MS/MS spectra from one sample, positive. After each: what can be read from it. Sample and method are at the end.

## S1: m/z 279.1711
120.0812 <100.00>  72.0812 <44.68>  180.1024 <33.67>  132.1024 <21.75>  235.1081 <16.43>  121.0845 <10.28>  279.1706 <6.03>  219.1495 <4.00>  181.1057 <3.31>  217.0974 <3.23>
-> Ion C15H23N2O3+, likely [M+H]+ of C15H22N2O3; structure open. Class: Carboxylic acids and derivatives. Elutes at 166 s.
Ranked candidates for C15H22N2O3 [M+H]+: COC(=O)C(Cc1ccccc1)NC(=O)C(N)C(C)C 0.20; other 0.80
Peak assignments: m/z 72.0812 C4H10N+; m/z 120.0812 C8H10N+; m/z 132.1024 C6H14NO2+; m/z 180.1024 C10H14NO2+ loss of C5H9NO; m/z 219.1495 C13H19N2O+ loss of C2H4O2; m/z 235.1081 C12H15N2O3+ loss of C3H8; m/z 279.1706 C15H23N2O3+ precursor

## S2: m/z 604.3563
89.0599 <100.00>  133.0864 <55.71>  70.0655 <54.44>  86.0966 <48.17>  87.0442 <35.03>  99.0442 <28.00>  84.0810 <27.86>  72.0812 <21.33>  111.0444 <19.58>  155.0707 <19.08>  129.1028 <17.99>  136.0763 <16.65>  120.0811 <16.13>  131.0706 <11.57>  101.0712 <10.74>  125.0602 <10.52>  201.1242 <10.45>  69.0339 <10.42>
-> Best ion formula, uncertain: C26H54NO14+. Elutes at 164 s.
Peak assignments: m/z 69.0339 C4H5O+; m/z 87.0442 C4H7O2+; m/z 89.0599 C4H9O2+; m/z 99.0442 C5H7O2+; m/z 111.0444 C6H7O2+; m/z 125.0602 C7H9O2+; m/z 131.0706 C6H11O3+; m/z 133.0864 C6H13O3+; m/z 155.0707 C8H11O3+

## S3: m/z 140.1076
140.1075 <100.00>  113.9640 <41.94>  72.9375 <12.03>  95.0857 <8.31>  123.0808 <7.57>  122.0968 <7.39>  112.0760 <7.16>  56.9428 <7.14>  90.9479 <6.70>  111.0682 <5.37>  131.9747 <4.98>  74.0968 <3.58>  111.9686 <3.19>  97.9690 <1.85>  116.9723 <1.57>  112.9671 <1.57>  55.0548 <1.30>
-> Best ion formula, uncertain: C8H14NO+. Elutes at 166 s.

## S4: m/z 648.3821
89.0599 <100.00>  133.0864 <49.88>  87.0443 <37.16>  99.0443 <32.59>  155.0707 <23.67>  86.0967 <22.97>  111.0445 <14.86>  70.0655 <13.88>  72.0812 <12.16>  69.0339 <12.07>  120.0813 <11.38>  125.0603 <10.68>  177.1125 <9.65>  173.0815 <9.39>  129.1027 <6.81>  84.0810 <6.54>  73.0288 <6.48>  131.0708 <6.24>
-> Best ion formula, uncertain: C28H58NO15+. Elutes at 166 s.
Peak assignments: m/z 69.0339 C4H5O+; m/z 73.0288 C3H5O2+; m/z 87.0443 C4H7O2+; m/z 89.0599 C4H9O2+; m/z 99.0443 C5H7O2+; m/z 111.0445 C6H7O2+; m/z 125.0603 C7H9O2+; m/z 131.0708 C6H11O3+; m/z 133.0864 C6H13O3+; m/z 155.0707 C8H11O3+; m/z 173.0815 C8H13O4+; m/z 177.1125 C8H17O4+

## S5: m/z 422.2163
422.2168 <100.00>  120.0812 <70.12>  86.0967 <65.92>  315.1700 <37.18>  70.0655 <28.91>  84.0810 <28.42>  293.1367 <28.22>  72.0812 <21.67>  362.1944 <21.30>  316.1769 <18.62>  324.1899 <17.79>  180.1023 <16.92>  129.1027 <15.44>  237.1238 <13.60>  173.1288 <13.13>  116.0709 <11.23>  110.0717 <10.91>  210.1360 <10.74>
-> Best ion formula, uncertain: C20H33NNaO7+. This ion alone may not settle the call. Elutes at 165 s.
Peak assignments: m/z 70.0655 C4H8N+; m/z 72.0812 C4H10N+; m/z 84.0810 C5H10N+; m/z 86.0967 C5H12N+; m/z 116.0709 C5H10NO2+; m/z 120.0812 C8H10N+; m/z 180.1023 C10H14NO2+; m/z 293.1367 C14H22NaO5+; m/z 316.1769 C15H26NO6+; m/z 362.1944 C18H29NNaO5+ loss of C2H4O2; m/z 422.2168 C20H33NNaO7+ precursor

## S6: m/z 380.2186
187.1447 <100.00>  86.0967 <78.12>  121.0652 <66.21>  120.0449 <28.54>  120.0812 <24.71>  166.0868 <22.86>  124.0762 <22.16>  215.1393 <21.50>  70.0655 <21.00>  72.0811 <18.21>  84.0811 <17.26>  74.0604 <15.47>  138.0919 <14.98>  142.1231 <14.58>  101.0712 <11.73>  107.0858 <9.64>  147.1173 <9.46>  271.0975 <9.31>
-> [M+H]+ of C19H29N3O5; a weak lead is Ile-Thr-Phe, CCC(C)C(N)C(=O)NC(C(=O)NC(Cc1ccccc1)C(=O)O)C(C)O or something close to it. Class: Polypeptides. Elutes at 164 s.
Peak assignments: m/z 70.0655 C4H8N+; m/z 72.0811 C4H10N+; m/z 74.0604 C3H8NO+; m/z 84.0811 C5H10N+; m/z 86.0967 C5H12N+; m/z 101.0712 C4H9N2O+; m/z 107.0858 C8H11+; m/z 120.0449 C7H6NO+; m/z 120.0812 C8H10N+; m/z 121.0652 C8H9O+; m/z 124.0762 C7H10NO+; m/z 138.0919 C8H12NO+; m/z 142.1231 C8H16NO+; m/z 147.1173 C11H15+; m/z 166.0868 C9H12NO2+; m/z 187.1447 C9H19N2O2+; m/z 215.1393 C10H19N2O3+

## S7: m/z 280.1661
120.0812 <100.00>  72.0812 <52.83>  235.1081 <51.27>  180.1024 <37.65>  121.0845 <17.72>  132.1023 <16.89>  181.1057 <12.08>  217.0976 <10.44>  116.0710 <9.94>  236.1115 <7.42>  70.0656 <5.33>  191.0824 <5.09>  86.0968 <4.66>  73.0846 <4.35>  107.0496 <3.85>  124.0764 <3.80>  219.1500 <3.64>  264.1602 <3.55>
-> Mass differences fit C2H7N to 235.1081. Formula candidates: C14H22N3O3+ (score 0.60, explains 81%). If right, neutral C14H21N3O3, [M+H]+. Assuming C14H22N3O3+: assigned ions: 235.1081 C12H15N2O3+, 217.0976 C12H13N2O2+, 191.0824 C10H11N2O2+, 180.1024 C10H14NO2+, 132.1023 C6H14NO2+, 120.0812 C8H10N+, 116.0710 C5H10NO2+, 86.0968 C5H12N+, 72.0812 C4H10N+, 70.0656 C4H8N+. Elutes at 166 s.

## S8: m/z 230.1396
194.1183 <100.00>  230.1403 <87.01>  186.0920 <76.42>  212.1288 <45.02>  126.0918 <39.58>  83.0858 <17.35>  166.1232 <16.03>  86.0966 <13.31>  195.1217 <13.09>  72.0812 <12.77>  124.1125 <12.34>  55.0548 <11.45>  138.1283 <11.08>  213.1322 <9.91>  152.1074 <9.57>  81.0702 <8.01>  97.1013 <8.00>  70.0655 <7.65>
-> Ion C11H20NO4+, likely [M+H]+ of C11H19NO4; structure open. Elutes at 165 s.
Peak assignments: m/z 55.0548 C4H7+; m/z 70.0655 C4H8N+; m/z 72.0812 C4H10N+; m/z 81.0702 C6H9+; m/z 83.0858 C6H11+; m/z 86.0966 C5H12N+; m/z 97.1013 C7H13+; m/z 124.1125 C8H14N+; m/z 126.0918 C7H12NO+; m/z 138.1283 C9H16N+ loss of C2H4O4; m/z 152.1074 C9H14NO+ loss of C2H6O3; m/z 166.1232 C10H16NO+ loss of CH2O2 + H2O; m/z 194.1183 C11H16NO2+ loss of 2 H2O; m/z 212.1288 C11H18NO3+ loss of H2O; m/z 230.1403 C11H20NO4+ precursor

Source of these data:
Organism: Homo sapiens
Instrument: Q Exactive
Sample metadata: method: Q Exactive, C18 reverse phase, positive mode; material: feces; extract: methanol-water (1:1); treatment: omnivore diet; material form: aqueous
Study: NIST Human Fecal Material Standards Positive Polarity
